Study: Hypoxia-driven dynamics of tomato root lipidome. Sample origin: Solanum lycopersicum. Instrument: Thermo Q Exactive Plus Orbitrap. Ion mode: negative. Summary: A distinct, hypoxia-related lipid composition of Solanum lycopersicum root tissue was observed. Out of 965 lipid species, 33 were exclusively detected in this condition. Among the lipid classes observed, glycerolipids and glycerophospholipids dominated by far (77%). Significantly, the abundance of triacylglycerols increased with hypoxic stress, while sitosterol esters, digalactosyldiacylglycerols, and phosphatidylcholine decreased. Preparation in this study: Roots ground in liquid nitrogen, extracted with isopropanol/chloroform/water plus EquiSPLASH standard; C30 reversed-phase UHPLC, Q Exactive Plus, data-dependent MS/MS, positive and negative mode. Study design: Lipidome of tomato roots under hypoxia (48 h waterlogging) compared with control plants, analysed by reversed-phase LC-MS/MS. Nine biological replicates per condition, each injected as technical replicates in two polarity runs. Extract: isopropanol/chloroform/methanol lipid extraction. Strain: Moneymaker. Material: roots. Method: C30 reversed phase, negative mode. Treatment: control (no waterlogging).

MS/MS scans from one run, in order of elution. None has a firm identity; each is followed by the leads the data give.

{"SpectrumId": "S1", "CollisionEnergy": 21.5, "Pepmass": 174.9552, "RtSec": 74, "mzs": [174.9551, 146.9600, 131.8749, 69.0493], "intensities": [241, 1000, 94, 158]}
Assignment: Likely inorganic or metal-containing ion. Confidence 0.80.

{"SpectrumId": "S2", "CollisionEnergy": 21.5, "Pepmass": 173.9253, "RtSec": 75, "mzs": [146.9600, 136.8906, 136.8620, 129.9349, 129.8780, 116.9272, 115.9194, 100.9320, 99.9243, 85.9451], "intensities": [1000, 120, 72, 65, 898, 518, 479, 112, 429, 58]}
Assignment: Likely inorganic or metal-containing ion. Confidence 0.80.

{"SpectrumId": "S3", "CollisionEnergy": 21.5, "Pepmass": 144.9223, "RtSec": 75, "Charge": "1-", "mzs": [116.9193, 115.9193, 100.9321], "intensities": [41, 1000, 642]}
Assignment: Likely inorganic or metal-containing ion. Confidence 0.80.

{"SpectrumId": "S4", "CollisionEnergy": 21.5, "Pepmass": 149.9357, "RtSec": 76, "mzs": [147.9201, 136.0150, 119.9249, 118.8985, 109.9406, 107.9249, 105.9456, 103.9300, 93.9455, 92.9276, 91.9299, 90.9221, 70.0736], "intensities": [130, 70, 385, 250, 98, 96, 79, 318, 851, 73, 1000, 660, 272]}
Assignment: Likely inorganic or metal-containing ion. Confidence 0.80.

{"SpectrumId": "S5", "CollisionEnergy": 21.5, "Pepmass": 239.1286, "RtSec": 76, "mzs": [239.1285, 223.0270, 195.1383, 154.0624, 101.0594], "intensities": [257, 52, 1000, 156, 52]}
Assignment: Ion C13H19O4-, likely [M-H]- of C13H20O4; structure open. A better scan would help confirm this. Confidence 0.81.
Fragment ions: 195.1383 = C12H19O2- (CO2 lost); 239.1285 = precursor

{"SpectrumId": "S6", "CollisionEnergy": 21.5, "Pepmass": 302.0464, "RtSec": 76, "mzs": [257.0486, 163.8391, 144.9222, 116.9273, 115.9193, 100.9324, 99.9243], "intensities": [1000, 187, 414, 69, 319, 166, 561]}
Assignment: Likely inorganic or metal-containing ion. Confidence 0.80.

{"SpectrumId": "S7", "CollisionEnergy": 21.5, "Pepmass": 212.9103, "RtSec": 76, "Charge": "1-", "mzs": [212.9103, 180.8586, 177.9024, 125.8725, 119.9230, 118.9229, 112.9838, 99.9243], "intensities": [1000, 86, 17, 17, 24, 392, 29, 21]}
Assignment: Likely inorganic or metal-containing ion. Confidence 0.80.

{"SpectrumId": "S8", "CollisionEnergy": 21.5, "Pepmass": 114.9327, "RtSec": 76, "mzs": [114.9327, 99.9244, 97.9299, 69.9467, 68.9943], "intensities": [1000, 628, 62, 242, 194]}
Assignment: Likely inorganic or metal-containing ion. A better scan would help confirm this. Confidence 0.78.

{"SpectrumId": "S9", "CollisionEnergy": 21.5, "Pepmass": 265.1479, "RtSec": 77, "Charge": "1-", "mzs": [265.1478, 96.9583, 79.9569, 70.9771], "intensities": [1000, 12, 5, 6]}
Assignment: Tentative composition C12H25O4S-.

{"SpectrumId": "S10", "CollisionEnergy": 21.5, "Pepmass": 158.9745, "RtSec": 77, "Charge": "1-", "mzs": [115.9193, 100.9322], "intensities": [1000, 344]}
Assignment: Likely inorganic or metal-containing ion. Confidence 0.80.

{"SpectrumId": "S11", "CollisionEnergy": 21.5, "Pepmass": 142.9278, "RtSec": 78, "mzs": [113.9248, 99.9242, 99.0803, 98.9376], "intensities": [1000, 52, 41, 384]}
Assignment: Likely inorganic or metal-containing ion. Confidence 0.80.

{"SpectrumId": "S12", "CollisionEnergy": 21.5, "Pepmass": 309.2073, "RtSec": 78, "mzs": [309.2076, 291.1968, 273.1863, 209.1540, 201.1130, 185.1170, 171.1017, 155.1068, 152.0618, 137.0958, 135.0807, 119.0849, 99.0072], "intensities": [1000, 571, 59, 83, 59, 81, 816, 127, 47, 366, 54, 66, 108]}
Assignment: Composition C18H29O4-; not identified further. A better scan would help confirm this. Confidence 0.97.
Fragment ions: 135.0807 = C9H11O-; 155.1068 = C9H15O2-; 171.1017 = C9H15O3-; 201.1130 = C10H17O4-; 209.1540 = C13H21O2-; 273.1863 = C18H25O2- (2 H2O lost); 291.1968 = C18H27O3- (H2O lost); 309.2076 = precursor

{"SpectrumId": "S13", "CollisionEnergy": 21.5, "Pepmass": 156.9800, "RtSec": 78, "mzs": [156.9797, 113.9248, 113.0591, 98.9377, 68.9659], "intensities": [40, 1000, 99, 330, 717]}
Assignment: Likely inorganic or metal-containing ion. Confidence 0.65.

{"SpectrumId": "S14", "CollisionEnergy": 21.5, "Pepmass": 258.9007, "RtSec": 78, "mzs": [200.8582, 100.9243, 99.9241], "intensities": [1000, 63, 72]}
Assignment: Likely inorganic or metal-containing ion. Confidence 0.80.

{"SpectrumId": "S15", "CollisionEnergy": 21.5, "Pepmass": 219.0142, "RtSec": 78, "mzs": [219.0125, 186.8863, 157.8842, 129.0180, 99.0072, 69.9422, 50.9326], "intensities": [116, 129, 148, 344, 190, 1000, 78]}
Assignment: Likely inorganic or metal-containing ion. Confidence 0.65.

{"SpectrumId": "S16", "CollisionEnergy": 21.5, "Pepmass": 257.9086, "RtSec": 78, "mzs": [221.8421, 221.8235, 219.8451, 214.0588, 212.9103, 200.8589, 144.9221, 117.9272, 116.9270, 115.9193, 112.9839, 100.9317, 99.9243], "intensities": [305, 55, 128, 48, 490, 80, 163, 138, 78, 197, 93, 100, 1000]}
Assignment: Likely inorganic or metal-containing ion. Confidence 0.80. The spectrum may be mixed.

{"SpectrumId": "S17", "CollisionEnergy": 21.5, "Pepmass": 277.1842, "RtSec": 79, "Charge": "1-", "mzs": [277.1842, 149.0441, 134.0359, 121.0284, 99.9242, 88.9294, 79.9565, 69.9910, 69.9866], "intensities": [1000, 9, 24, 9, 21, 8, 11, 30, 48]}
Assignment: Tentative composition C14H29O3S-. A better scan would help confirm this.

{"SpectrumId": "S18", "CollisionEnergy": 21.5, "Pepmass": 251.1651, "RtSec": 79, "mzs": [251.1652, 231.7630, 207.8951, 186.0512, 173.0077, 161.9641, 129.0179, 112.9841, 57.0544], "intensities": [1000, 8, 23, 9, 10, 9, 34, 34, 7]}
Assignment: Tentative composition C15H23O3-. A better scan would help confirm this.

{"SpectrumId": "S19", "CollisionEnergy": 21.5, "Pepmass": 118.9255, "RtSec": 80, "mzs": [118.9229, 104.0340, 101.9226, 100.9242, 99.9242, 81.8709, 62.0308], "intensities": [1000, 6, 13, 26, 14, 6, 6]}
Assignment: Likely inorganic or metal-containing ion. Confidence 0.80. The spectrum may be mixed.

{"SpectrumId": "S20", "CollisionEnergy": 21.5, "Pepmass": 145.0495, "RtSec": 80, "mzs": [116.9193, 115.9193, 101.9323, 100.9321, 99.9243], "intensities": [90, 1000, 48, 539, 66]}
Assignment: Likely inorganic or metal-containing ion. Confidence 0.80. The spectrum may be mixed.

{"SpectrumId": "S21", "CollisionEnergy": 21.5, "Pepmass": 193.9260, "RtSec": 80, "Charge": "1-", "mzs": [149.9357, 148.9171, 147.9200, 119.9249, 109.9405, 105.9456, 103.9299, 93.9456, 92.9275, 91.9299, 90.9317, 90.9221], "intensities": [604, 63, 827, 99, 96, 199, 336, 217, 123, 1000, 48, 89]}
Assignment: Likely inorganic or metal-containing ion. Confidence 0.80.

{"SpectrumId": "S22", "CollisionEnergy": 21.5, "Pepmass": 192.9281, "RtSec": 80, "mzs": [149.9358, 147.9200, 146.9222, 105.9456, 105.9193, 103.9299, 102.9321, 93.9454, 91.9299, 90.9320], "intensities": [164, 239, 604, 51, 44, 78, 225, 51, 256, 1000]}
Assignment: Likely inorganic or metal-containing ion. Confidence 0.80.

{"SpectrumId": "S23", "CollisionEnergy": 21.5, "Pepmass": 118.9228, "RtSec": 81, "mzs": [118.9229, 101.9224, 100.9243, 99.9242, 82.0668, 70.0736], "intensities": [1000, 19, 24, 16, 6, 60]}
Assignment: Likely inorganic or metal-containing ion. Confidence 0.80. The spectrum may be mixed.

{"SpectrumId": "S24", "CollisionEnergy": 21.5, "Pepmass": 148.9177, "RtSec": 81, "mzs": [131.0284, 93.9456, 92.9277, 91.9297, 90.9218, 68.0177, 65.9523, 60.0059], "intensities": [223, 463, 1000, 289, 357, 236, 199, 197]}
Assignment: Likely inorganic or metal-containing ion. Confidence 0.80.

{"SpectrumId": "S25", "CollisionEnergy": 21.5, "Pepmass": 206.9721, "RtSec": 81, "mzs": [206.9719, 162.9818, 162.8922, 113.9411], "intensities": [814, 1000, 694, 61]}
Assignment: Likely inorganic or metal-containing ion. A better scan would help confirm this. Confidence 0.78.
